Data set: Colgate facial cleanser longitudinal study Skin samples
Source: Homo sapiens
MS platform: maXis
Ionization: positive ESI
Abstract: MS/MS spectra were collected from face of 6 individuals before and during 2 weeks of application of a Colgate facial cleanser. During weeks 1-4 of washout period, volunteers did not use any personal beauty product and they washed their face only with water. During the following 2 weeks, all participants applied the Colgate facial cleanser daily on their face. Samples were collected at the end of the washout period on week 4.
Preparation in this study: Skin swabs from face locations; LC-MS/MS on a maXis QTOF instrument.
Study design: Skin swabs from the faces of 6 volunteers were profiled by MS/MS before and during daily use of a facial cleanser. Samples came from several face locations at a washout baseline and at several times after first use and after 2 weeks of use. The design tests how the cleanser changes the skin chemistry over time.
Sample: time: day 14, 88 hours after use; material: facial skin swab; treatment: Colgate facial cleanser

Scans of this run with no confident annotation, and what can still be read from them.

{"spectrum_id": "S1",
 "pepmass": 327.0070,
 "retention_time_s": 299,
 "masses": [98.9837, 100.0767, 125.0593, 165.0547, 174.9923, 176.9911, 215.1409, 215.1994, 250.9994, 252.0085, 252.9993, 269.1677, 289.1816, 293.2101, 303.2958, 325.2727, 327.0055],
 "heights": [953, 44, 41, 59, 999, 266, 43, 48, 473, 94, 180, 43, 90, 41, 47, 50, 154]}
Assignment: Ion formula C9H19Cl3O4P+; adduct and structure open. This scan alone may not settle the call.

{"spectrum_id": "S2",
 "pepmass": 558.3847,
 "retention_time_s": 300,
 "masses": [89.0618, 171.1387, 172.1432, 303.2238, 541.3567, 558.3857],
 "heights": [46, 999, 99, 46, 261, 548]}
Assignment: [M+NH4]+ of C26H52O11, probably CCCCCCCC(=O)OCCOCCOCCOCCOCCOCCOCCOCCOCCO. Likely class: Fatty Acyls. (p = 0.71).
Ranked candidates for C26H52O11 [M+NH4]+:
- CCCCCCCC(=O)OCCOCCOCCOCCOCCOCCOCCOCCOCCO, p=0.71
- CCCCC(CC)C(=O)OCCOCCOCCOCCOCCOCCOCCOCCOCCO, p=0.05
- other, p=0.24
Peaks:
- 558.3857 C26H56NO11+ precursor
- 541.3567 C26H53O11+ loss of NH3
- 171.1387 C10H19O2+

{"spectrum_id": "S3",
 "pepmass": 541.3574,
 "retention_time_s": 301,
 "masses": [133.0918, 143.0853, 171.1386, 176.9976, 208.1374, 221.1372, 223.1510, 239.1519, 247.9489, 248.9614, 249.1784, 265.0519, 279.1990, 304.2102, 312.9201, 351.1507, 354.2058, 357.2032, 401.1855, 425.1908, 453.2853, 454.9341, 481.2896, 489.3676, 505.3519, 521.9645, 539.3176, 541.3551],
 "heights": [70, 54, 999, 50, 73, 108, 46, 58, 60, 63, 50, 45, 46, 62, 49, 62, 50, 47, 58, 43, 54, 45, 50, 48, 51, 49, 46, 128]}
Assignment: C26H53O11+; most likely C26H52O11 as [M+H]+. No structure assigned. This scan alone may not settle the call. (p = 0.92).
Ranked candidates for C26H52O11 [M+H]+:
- CCCCCCCC(=O)OCCOCCOCCOCCOCCOCCOCCOCCOCCO, p=0.46
- CCCCC(CC)C(=O)OCCOCCOCCOCCOCCOCCOCCOCCOCCO, p=0.13
- other, p=0.41
Peaks:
- 541.3551 C26H53O11+ precursor
- 453.2853 C25H41O7+ loss of CH12O4
- 221.1372 C10H21O5+
- 171.1386 C10H19O2+
- 143.0853 C11H11+

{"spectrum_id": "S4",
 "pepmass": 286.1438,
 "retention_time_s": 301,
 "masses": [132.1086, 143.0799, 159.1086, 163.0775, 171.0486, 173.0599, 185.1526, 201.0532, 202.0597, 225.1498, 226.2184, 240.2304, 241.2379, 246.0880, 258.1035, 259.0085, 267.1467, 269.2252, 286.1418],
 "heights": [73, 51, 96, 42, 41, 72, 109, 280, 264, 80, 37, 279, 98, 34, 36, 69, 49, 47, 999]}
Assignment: C17H20NO3+; most likely C17H19NO3 as [M+H]+. No structure assigned.

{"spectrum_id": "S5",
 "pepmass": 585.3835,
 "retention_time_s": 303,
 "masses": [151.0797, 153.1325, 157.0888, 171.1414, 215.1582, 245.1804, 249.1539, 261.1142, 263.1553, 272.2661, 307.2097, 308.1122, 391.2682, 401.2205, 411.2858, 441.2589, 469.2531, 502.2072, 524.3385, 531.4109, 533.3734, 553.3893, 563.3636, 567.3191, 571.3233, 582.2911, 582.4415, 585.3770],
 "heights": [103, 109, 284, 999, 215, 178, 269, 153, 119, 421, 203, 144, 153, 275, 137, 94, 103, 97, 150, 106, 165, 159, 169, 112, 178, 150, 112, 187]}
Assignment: Ion formula probably C28H57O12+. This scan alone may not settle the call. Much of the strong signal is not assigned to this ion.

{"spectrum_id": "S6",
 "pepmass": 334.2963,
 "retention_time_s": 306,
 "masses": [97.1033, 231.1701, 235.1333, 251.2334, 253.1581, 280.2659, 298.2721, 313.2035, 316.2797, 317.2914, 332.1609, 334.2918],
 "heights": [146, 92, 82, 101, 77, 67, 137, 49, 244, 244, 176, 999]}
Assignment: Ion formula probably C18H40NO4+. This scan alone may not settle the call.

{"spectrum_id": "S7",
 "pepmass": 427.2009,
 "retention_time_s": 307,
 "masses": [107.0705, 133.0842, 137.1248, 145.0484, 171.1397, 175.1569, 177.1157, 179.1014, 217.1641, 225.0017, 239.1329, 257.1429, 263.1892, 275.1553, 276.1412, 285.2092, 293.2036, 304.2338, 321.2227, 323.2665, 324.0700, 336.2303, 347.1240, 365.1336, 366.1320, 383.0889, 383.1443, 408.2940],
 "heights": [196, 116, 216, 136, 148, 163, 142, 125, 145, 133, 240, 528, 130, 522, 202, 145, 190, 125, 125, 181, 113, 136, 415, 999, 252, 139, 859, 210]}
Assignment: Ion formula C18H35O9S+; adduct and structure open. This scan alone may not settle the call. Much of the strong signal is not assigned to this ion.

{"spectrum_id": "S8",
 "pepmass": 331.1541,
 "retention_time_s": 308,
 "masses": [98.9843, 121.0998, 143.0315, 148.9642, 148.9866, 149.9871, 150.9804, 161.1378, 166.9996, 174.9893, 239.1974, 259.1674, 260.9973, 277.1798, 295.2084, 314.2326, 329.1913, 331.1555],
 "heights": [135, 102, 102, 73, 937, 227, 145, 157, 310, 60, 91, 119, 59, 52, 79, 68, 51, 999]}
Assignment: Ion formula probably C14H28NaO5S+. (p = 0.53).
Ranked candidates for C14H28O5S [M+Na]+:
- 2-dodecanoyloxyethanesulfonic acid, CCCCCCCCCCCC(=O)OCCS(=O)(=O)O, p=0.46
- other, p=0.54
Peaks:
- 331.1555 C14H28NaO5S+ precursor
- 239.1974 C13H28NaO2+ loss of CO3S
- 166.9996 C4H7O5S+ loss of C10H21Na
- 148.9866 C2H6NaO4S+ loss of C12H22O
- 143.0315 C4H8NaO4+ loss of C10H20OS

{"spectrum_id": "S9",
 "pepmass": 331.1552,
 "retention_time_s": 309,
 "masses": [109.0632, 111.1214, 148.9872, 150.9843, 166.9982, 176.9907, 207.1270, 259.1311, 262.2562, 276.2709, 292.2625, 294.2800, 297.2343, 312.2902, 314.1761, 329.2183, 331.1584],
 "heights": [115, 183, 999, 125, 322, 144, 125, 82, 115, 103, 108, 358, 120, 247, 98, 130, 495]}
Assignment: Ion formula probably C14H28NaO5S+. This scan alone may not settle the call.

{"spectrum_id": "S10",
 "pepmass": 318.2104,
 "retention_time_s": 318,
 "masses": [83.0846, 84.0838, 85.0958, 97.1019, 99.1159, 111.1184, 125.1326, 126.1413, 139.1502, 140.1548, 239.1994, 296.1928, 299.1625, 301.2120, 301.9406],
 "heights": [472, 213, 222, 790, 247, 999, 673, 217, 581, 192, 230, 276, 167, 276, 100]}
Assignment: Ion formula probably C16H32NO3S+. This scan alone may not settle the call.

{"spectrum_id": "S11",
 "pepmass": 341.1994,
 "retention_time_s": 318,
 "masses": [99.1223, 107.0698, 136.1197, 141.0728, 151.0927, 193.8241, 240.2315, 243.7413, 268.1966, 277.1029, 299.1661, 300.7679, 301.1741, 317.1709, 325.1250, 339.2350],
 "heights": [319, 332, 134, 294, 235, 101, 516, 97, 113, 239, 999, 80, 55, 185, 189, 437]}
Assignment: Ion formula probably C15H33O6S+. This scan alone may not settle the call. Much of the strong signal is not assigned to this ion.

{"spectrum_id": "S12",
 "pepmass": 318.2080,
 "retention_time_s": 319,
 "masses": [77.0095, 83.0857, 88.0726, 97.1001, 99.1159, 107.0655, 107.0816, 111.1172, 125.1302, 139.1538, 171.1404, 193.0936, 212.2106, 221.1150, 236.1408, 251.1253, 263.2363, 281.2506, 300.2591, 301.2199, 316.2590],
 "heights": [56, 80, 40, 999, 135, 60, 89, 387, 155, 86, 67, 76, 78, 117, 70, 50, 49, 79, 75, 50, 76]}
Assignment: Ion formula probably C16H32NO3S+. This scan alone may not settle the call. (p = 0.79).
Peaks:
- 111.1172 C8H15+
- 99.1159 C7H15+
- 97.1001 C7H13+
- 83.0857 C6H11+

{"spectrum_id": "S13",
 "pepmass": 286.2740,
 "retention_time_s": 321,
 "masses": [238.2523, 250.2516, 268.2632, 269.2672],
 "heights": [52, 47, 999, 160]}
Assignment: Tentatively 1-aminoheptadec-3-ene-1,2-diol, CCCCCCCCCCCCCC=CC(O)C(N)O or a related isomer (C17H35NO2, [M+H]+). (p = 0.51).
Peaks:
- 268.2632 C17H34NO+ loss of H2O
- 250.2516 C17H32N+ loss of 2 H2O
- 238.2523 C16H32N+ loss of CH4O2

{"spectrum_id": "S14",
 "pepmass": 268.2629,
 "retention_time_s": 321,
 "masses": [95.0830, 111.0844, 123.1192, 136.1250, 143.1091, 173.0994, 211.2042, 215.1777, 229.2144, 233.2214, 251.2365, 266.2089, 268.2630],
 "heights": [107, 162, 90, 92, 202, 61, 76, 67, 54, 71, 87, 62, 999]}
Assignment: Ion formula probably C17H34NO+. This scan alone may not settle the call.

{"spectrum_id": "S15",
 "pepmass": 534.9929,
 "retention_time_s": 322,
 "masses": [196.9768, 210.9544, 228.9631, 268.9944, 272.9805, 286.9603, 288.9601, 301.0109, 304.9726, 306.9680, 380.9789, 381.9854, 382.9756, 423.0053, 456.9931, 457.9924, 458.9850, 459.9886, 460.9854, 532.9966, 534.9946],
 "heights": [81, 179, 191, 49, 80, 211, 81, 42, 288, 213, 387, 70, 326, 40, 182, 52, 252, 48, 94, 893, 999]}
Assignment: Likely inorganic or metal-containing ion. (p = 0.80)

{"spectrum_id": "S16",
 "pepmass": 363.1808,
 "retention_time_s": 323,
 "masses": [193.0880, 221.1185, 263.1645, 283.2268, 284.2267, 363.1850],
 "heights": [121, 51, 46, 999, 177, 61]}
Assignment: Ion formula probably C15H32NaO6S+. This scan alone may not settle the call.

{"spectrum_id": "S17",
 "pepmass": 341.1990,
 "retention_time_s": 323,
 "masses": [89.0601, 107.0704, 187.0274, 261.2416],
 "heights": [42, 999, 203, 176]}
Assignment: Tentatively 2-(2-undecoxyethoxy)ethyl hydrogen sulfate, CCCCCCCCCCCOCCOCCOS(=O)(=O)O or a related isomer (C15H32O6S, [M+H]+). (p = 0.59).
Ranked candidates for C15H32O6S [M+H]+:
- 2-(2-undecoxyethoxy)ethyl hydrogen sulfate, CCCCCCCCCCCOCCOCCOS(=O)(=O)O, p=0.59
- other, p=0.41
Peaks:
- 261.2416 C15H33O3+ loss of SO3
- 187.0274 C4H11O6S+ loss of C11H22
- 107.0704 C4H11O3+
- 89.0601 C4H9O2+

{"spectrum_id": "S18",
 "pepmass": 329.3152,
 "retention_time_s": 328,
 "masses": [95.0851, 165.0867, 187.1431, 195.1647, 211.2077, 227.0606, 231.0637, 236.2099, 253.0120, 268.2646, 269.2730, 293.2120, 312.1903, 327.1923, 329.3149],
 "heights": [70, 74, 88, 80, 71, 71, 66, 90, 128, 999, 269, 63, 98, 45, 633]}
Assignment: Ion formula probably C19H41N2O2+. (p = 0.73).
Ranked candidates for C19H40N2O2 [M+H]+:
- N,N-dimethyl-3-(tetradecanoylamino)propan-1-amine oxide, CCCCCCCCCCCCCC(=O)NCCC[N+](C)(C)[O-], p=0.46
- 6-(2-hydroxyethylamino)-N-undecylhexanamide, CCCCCCCCCCCNC(=O)CCCCCNCCO, p=0.03
- other, p=0.51
Peaks:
- 329.3149 C19H41N2O2+ precursor
- 268.2646 C17H34NO+ loss of C2H7NO
- 187.1431 C9H19N2O2+ loss of C10H22
- 95.0851 C7H11+

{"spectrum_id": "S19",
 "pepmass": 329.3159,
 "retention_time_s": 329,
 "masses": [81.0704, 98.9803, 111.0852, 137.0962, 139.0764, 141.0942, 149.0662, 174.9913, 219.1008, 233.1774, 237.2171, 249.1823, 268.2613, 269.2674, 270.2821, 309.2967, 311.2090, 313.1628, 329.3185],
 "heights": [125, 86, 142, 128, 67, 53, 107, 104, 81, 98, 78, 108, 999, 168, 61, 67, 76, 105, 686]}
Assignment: C19H41N2O2+; most likely C19H40N2O2 as [M+H]+. No structure assigned. This scan alone may not settle the call. (p = 0.90).
Ranked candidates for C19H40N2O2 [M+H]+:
- N,N-dimethyl-3-(tetradecanoylamino)propan-1-amine oxide, CCCCCCCCCCCCCC(=O)NCCC[N+](C)(C)[O-], p=0.42
- other, p=0.58
Peaks:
- 329.3185 C19H41N2O2+ precursor
- 268.2613 C17H34NO+ loss of C2H7NO
- 139.0764 C8H11O2+ loss of C11H30N2
- 137.0962 C9H13O+ loss of C10H28N2O
- 81.0704 C6H9+
